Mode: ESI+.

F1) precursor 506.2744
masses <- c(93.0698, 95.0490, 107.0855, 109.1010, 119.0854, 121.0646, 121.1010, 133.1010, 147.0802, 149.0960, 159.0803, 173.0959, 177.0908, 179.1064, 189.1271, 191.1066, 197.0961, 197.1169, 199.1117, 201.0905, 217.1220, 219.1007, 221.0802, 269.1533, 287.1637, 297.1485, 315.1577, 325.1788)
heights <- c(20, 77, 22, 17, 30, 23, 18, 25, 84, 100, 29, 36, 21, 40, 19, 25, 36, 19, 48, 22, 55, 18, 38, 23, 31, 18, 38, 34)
ion <- c("C7H9+", "C6H7O+", "C8H11+", "C8H13+", "C9H11+", "C8H9O+", "C9H13+", "C10H13+", "C10H11O+", "C10H13O+", "C11H11O+", "C12H13O+", "C11H13O2+", "C11H15O2+", "C13H17O+", "C12H15O2+", "C14H13O+", "C11H17O3+", "C14H15O+", "C13H13O2+", "C14H17O2+", "C13H15O3+", "C12H13O4+", "C18H21O2+", "C18H23O3+", "C19H21O3+", "C19H23O4+", "C21H25O3+")
-> Ion formula probably C27H40NO8+. Estimated probability 0.88. Retention time: 618 s.

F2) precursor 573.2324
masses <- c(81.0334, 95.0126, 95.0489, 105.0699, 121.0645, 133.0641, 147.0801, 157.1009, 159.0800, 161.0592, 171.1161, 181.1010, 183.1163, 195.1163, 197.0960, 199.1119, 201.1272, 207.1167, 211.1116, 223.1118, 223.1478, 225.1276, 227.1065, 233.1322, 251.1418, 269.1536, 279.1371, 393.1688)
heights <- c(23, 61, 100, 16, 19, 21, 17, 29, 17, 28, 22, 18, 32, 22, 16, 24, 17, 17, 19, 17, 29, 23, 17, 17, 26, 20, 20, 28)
ion <- c("C5H5O+", "C5H3O2+", "C6H7O+", "C8H9+", "C8H9O+", "C9H9O+", "C10H11O+", "C12H13+", "C11H11O+", "C10H9O2+", "C13H15+", "C14H13+", "C14H15+", "C15H15+", "C14H13O+", "C14H15O+", "C14H17O+", "C16H15+", "C15H15O+", "C16H15O+", "C17H19+", "C16H17O+", "C15H15O2+", "C18H17+", "C18H19O+", "C18H21O2+", "C19H19O2+", "C24H25O5+")
-> Ion formula probably C30H37O11+. Estimated probability 0.88. Retention time: 618 s.

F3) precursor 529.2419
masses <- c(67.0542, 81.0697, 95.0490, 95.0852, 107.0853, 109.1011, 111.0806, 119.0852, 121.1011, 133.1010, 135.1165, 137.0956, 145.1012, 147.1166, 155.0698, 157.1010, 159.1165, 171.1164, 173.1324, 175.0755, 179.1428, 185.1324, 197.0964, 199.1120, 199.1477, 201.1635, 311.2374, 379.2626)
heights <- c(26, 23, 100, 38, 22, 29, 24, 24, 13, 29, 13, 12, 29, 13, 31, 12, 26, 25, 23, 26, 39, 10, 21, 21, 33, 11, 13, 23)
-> Candidate ion formulas, none certain: C29H37O9+ (100% of fragment height). Assuming C29H37O9+: main product ions: 379.2626 C26H35O2+, 311.2374 C22H31O+, 201.1635 C15H21+, 199.1477 C15H19+, 199.1120 C14H15O+, 197.0964 C14H13O+, 185.1324 C14H17+, 179.1428 C12H19O+, 175.0755 C11H11O2+, 173.1324 C13H17+, 171.1164 C13H15+, 159.1165 C12H15+, 157.1010 C12H13+, 155.0698 C8H11O3+, 147.1166 C11H15+, 145.1012 C11H13+, 137.0956 C9H13O+, 135.1165 C10H15+, 133.1010 C10H13+, 121.1011 C9H13+, 119.0852 C9H11+, 111.0806 C7H11O+, 109.1011 C8H13+, 107.0853 C8H11+, 95.0852 C7H11+, 95.0490 C6H7O+, 81.0697 C6H9+, 67.0542 C5H7+. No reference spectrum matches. Retention time: 619 s.

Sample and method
Organisms in the study include: Aspergillaceae sp., Meruliaceae sp.
Acquired on: Q Exactive Plus
Extract: 50/50 methanol/water
Material: unwetted wood shavings
Study: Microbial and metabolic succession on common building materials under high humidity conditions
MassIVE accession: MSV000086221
